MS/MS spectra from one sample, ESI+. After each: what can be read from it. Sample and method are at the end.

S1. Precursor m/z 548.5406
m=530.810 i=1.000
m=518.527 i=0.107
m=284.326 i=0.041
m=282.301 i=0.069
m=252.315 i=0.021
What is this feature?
Composition C36H70NO2+; not identified further. A better scan would help confirm this. Much of the strong signal is not assigned to this ion. tR 1353 s.

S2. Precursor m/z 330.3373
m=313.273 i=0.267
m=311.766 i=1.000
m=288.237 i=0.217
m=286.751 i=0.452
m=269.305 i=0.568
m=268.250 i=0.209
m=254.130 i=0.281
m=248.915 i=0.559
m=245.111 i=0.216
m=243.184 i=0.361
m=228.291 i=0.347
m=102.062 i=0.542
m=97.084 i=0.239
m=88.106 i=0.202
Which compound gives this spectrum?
Ion formula probably C20H44NO2+. Much of the strong signal is not assigned to this ion. tR 1364 s.

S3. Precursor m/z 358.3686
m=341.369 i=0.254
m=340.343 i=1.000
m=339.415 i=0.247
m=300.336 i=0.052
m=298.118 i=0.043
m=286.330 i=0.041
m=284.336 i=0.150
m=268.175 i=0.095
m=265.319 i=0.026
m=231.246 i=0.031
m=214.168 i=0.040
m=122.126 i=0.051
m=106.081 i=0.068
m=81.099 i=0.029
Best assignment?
Ion formula probably C22H48NO2+. Much of the strong signal is not assigned to this ion. tR 1364 s.

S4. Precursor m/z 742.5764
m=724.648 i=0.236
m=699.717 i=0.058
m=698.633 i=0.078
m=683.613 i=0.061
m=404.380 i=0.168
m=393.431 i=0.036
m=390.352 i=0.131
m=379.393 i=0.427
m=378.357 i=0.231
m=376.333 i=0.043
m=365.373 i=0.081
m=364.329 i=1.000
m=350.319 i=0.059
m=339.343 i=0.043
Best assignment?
Composition C42H81NO7P+; not identified further. A better scan would help confirm this. tR 1365 s.

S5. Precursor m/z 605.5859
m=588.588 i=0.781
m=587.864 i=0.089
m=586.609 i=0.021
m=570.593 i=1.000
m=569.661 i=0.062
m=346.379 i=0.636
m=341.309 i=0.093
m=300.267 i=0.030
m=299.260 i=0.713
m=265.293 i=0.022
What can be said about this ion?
Likely inorganic or metal-containing ion. tR 1369 s.

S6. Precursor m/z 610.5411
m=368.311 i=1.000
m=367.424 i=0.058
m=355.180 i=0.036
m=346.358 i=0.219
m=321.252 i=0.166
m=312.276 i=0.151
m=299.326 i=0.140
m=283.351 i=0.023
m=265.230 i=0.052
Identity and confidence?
Ion formula probably C37H72NO5+. A better scan would help confirm this. tR 1369 s.

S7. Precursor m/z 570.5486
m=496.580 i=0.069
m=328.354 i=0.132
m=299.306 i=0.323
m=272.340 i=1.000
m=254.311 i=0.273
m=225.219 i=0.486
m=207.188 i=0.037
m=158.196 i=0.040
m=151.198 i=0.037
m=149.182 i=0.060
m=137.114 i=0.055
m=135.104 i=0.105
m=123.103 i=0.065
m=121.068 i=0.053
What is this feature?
Ion formula probably C35H72NO4+. A better scan would help confirm this. Much of the strong signal is not assigned to this ion. tR 1370 s.

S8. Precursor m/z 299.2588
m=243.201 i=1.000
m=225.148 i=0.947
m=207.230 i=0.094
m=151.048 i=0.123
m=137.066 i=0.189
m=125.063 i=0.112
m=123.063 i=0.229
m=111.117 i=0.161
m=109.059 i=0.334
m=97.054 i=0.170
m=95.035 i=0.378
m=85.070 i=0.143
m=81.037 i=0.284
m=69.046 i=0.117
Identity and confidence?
Composition C18H35O3+; not identified further. A better scan would help confirm this. Much of the strong signal is not assigned to this ion. tR 1372 s.

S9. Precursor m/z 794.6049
m=794.606 i=0.132 C44H86NNaO7P+ precursor
m=735.533 i=0.895 C41H77NaO7P+ (loss of C3H9N)
m=653.550 i=0.087
m=631.567 i=0.060 C41H75O4+
m=611.539 i=0.177
m=589.557 i=0.207 C39H73O3+
m=307.301 i=0.179 C21H39O+
m=279.269 i=0.117 C19H35O+
m=164.009 i=0.077 C2H8NNaO4P+
m=146.982 i=1.000 C2H5NaO4P+
m=121.102 i=0.043 C9H13+
m=120.967 i=0.043
m=109.102 i=0.041 C8H13+
m=95.086 i=0.057 C7H11+
What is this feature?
A weak lead: PC O-36:2, C44H86NO7P, [M+Na]+. tR 1372 s.

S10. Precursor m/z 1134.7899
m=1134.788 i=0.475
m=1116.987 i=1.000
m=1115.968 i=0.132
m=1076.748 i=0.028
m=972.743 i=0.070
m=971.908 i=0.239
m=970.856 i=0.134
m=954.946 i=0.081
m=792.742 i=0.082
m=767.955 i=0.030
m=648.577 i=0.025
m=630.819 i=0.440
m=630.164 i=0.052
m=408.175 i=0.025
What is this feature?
Ion formula probably C60H112NO18+. A better scan would help confirm this. tR 1374 s.

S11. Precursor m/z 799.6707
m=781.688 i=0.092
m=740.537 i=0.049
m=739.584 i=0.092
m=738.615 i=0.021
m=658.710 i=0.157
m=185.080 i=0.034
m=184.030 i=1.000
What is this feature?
Ion formula probably C46H92N2O6P+. A better scan would help confirm this. tR 1375 s.

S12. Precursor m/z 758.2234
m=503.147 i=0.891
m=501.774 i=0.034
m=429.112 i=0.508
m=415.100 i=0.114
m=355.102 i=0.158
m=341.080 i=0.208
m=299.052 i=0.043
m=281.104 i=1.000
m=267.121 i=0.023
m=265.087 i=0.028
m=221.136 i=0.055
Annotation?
Likely siloxane background ion. A better scan would help confirm this. tR 1376 s.

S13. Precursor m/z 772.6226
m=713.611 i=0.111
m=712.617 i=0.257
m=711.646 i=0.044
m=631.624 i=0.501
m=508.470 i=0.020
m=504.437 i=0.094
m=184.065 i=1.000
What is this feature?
Ion formula probably C44H87NO7P+. A better scan would help confirm this. tR 1376 s.

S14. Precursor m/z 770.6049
m=770.605 i=0.263 C42H86NNaO7P+ precursor
m=711.532 i=1.000 C39H77NaO7P+ (loss of C3H9N)
m=587.539 i=0.110 C37H72NaO3+
m=565.557 i=0.378 C37H73O3+
m=146.982 i=0.261 C2H5NaO4P+
What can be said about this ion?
Ion C42H86NNaO7P+, likely [M+Na]+ of C42H86NO7P; structure open. tR 1377 s.

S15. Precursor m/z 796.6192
m=796.618 i=0.153 C44H88NNaO7P+ precursor
m=737.549 i=1.000 C41H79NaO7P+ (loss of C3H9N)
m=736.537 i=0.036
m=613.557 i=0.234 C41H73O3+
m=591.574 i=0.471 C39H75O3+
m=184.074 i=0.020
m=146.982 i=0.591 C2H5NaO4P+
Best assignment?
Ion formula probably C44H88NNaO7P+. tR 1380 s.

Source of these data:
Source: Homo sapiens
MS platform: LTQ Orbitrap Velos
Preparation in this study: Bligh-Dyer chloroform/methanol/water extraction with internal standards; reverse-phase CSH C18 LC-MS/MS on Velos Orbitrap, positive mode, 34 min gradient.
Sample: time: 48 h; strain: HEK293T; material: cells; treatment: viral protein NSP1 plasmid
Dataset: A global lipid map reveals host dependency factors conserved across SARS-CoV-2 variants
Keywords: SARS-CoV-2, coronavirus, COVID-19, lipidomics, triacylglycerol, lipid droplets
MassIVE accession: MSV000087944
